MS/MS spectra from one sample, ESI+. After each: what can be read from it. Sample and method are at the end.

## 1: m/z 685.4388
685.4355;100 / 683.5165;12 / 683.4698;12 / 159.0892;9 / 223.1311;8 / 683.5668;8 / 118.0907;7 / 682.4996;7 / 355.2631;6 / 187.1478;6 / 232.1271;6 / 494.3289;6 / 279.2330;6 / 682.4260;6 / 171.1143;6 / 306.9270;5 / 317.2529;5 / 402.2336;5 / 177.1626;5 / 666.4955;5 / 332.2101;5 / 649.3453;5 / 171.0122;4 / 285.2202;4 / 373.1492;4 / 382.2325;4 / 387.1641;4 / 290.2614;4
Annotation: Ion formula probably C42H63NaO4P+. This ion alone may not settle the call. Observed at 10.5 min.

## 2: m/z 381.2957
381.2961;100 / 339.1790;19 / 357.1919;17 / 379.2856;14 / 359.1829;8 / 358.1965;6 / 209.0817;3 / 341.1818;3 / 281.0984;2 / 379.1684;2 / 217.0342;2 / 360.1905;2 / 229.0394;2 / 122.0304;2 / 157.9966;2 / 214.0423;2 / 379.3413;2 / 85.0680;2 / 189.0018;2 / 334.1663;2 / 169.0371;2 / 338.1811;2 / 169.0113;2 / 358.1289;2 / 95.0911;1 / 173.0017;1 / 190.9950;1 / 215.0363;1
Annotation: Ion formula probably C21H42NaO4+. A better scan would help confirm this. Observed at 10.5 min.

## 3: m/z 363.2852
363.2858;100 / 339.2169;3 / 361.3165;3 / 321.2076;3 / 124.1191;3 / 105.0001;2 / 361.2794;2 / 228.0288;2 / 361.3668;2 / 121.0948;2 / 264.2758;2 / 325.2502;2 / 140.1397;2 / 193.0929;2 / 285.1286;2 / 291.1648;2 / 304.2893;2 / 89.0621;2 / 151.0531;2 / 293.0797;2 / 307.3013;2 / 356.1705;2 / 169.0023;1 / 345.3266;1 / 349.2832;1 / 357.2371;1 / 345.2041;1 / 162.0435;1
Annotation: Ion formula probably C21H40NaO3+. This ion alone may not settle the call. Observed at 10.5 min.

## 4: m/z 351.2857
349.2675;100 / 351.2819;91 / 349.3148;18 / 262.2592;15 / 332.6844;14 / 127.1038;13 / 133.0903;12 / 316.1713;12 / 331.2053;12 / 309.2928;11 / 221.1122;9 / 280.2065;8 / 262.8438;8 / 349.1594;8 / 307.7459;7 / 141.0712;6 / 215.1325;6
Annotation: Ion formula C20H40NaO3+; adduct and structure open. This ion alone may not settle the call. Some main peaks are unassigned, so the spectrum may be mixed. Observed at 10.5 min.

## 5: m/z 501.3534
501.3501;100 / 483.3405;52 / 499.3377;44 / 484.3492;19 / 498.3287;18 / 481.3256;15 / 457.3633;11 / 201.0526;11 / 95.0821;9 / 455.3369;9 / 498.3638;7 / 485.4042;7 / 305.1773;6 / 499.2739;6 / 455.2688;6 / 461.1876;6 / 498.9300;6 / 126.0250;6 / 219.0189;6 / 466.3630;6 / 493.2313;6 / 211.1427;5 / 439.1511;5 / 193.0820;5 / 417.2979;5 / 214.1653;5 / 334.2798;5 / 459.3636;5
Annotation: Ion formula probably C31H49O5+. A better scan would help confirm this. Observed at 10.4 min.

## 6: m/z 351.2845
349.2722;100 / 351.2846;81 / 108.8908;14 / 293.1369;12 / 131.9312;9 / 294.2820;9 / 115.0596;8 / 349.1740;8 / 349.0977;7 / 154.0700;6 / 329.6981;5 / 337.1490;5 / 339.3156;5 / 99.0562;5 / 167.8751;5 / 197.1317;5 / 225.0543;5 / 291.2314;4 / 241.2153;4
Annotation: Ion formula C20H40NaO3+; adduct and structure open. This ion alone may not settle the call. Observed at 10.5 min.

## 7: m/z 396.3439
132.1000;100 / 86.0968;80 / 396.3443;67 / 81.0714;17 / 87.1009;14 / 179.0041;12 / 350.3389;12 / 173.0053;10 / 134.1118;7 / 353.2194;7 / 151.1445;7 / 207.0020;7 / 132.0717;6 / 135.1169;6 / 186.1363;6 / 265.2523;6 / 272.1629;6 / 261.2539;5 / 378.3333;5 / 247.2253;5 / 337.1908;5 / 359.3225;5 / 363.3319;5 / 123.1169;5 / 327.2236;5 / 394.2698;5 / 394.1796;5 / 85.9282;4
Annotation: Tentatively the lipid FA 18:1 amide of leucine (C24H45NO3, [M+H]+). Confidence 0.58. Observed at 10.4 min.
Peaks:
m/z 396.3443 precursor
m/z 378.3333 C24H44NO2+
m/z 350.3389 C23H44NO+
m/z 265.2523 C18H33O+
m/z 261.2539 C19H33+
m/z 247.2253 C14H31O3+
m/z 135.1169 C10H15+
m/z 132.1000 C6H14NO2+
m/z 123.1169 C9H15+
m/z 86.0968 C5H12N+
m/z 81.0714 C6H9+

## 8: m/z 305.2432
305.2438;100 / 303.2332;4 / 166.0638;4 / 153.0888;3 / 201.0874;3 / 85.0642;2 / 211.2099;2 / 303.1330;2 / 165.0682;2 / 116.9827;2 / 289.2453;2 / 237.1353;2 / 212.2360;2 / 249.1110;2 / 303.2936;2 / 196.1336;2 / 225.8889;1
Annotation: Ion formula probably C20H33O2+. A better scan would help confirm this. Observed at 10.4 min.

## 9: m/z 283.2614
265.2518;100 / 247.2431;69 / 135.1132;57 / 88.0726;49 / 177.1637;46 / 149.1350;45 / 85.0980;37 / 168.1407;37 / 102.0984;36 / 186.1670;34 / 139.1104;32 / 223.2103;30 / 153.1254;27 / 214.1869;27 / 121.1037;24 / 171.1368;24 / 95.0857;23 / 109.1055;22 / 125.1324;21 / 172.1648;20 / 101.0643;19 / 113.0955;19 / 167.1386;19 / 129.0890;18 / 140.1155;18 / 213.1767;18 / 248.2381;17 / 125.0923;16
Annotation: Ion formula C18H35O2+; adduct and structure open. Some main peaks are unassigned, so the spectrum may be mixed. Observed at 10.4 min.

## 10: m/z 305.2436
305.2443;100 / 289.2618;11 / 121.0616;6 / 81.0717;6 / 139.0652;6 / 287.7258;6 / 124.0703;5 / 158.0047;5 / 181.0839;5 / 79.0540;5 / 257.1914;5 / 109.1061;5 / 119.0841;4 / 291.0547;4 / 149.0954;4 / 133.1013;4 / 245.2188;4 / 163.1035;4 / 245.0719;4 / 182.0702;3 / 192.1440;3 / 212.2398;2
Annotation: Ion formula probably C20H33O2+. A better scan would help confirm this. Observed at 10.5 min.

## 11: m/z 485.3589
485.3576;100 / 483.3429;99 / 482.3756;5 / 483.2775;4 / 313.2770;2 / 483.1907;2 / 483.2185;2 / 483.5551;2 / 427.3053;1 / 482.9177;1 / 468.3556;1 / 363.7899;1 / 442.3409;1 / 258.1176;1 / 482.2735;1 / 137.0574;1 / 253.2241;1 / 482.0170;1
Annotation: Ion formula probably C29H50NaO4+. This ion alone may not settle the call. Observed at 10.5 min.

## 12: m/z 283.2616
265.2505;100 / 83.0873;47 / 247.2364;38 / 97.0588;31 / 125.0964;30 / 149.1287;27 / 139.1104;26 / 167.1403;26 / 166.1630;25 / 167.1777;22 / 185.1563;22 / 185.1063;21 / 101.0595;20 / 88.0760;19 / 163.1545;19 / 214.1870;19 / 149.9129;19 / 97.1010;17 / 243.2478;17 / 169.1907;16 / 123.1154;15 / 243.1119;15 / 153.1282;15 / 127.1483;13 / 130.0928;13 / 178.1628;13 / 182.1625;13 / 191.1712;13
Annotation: Ion formula C18H35O2+; adduct and structure open. Some main peaks are unassigned, so the spectrum may be mixed. Observed at 10.5 min.

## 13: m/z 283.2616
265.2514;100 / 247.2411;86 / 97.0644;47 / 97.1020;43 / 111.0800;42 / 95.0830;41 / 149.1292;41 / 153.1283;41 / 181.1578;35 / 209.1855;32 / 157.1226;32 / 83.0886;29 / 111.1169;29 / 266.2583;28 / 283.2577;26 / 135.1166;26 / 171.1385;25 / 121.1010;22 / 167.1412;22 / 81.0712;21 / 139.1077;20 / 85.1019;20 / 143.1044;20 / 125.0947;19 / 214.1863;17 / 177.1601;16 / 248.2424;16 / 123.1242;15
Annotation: Probably FA 18:1, C18H34O2, as [M+H]+. Confidence 0.86. Observed at 10.4 min.
Peaks:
m/z 265.2514 C18H33O+
m/z 247.2411 C18H31+
m/z 181.1578 C12H21O+
m/z 171.1385 C10H19O2+
m/z 167.1412 C11H19O+
m/z 157.1226 C9H17O2+
m/z 153.1283 C10H17O+
m/z 143.1044 C8H15O2+
m/z 135.1166 C10H15+
m/z 125.0947 C8H13O+
m/z 121.1010 C9H13+
m/z 111.1169 C8H15+
m/z 111.0800 C7H11O+
m/z 97.1020 C7H13+
m/z 97.0644 C6H9O+
m/z 85.1019 C6H13+
m/z 81.0712 C6H9+

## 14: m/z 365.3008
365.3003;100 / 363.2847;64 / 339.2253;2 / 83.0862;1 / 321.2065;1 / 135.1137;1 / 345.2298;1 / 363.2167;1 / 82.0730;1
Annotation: Likely formula C21H42O3 ([M+Na]+, ion C21H42NaO3+). Observed at 10.4 min.

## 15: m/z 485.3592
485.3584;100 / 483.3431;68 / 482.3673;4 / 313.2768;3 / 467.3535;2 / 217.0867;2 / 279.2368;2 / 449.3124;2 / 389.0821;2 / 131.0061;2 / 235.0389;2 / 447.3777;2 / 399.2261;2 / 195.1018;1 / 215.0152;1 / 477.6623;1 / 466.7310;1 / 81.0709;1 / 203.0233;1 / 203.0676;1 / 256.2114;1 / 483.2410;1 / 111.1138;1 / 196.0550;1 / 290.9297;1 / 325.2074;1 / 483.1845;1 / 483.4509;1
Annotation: Ion formula probably C29H50NaO4+. This ion alone may not settle the call. Observed at 10.5 min.

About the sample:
Source: Mus musculus
Instrument: maXis
Study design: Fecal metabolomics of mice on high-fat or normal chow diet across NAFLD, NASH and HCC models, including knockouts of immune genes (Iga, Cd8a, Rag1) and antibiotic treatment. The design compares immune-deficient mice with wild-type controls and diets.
Run details: method: reverse phase C18, ESI positive, maXis Impact HD; extract: ethanol-water (9:1); genotype: Iga knockout; health: FVB, NASH driven HCC, no IgA; treatment: high-fat diet; strain: FVB; material: feces; time: 5 months; antibiotics: none
Title: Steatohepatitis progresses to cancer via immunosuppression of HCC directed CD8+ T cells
